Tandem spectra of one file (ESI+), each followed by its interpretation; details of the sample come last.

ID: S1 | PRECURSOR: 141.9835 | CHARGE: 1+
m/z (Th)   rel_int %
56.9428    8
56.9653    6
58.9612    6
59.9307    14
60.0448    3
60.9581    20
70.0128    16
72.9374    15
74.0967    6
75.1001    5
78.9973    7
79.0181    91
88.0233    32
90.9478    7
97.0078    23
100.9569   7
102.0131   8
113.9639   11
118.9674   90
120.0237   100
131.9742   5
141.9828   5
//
Unassigned. RT 325 s.

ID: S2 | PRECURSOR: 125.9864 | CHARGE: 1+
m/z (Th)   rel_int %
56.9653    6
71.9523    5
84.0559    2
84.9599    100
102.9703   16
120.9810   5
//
Reads as calcium adduct ion (CaC3H4NO2+). RT 326 s.

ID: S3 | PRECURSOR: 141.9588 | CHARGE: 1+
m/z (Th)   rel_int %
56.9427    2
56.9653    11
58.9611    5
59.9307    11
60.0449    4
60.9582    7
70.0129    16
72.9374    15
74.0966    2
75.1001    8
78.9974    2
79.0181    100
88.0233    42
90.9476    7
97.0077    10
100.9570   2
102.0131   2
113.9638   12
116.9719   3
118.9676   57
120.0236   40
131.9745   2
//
Likely inorganic or metal-containing ion. RT 327 s.

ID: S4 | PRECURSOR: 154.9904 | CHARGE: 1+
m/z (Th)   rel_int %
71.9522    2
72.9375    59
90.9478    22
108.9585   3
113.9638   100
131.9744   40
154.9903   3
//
Likely inorganic or metal-containing ion. RT 329 s.

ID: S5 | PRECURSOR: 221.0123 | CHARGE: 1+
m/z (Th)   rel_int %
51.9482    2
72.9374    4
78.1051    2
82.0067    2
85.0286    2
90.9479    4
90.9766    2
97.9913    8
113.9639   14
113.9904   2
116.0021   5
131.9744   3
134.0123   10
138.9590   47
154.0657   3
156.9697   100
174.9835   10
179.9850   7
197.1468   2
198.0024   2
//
Likely inorganic or metal-containing ion. RT 329 s.

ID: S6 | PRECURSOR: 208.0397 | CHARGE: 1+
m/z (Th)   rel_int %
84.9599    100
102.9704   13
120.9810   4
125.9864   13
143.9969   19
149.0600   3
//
Reads as calcium adduct ion (CaC7H10N3O2+). RT 331 s.

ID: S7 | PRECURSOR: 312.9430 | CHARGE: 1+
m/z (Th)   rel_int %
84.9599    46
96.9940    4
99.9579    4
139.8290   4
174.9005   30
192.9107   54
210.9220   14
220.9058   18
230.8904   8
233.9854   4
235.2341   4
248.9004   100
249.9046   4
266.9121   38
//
Likely inorganic or metal-containing ion. RT 331 s.

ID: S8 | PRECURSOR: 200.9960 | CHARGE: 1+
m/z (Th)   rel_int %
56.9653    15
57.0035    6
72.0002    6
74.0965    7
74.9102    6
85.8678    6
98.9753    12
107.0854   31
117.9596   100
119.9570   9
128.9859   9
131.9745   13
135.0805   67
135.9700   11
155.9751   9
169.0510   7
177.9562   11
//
Likely inorganic or metal-containing ion. RT 333 s.

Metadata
Acquired on: Q Exactive
Run type: standard
Material: Sigma chemical standard mixture
Method: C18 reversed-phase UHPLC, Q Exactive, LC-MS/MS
Dataset: ONR - Primary - Standards
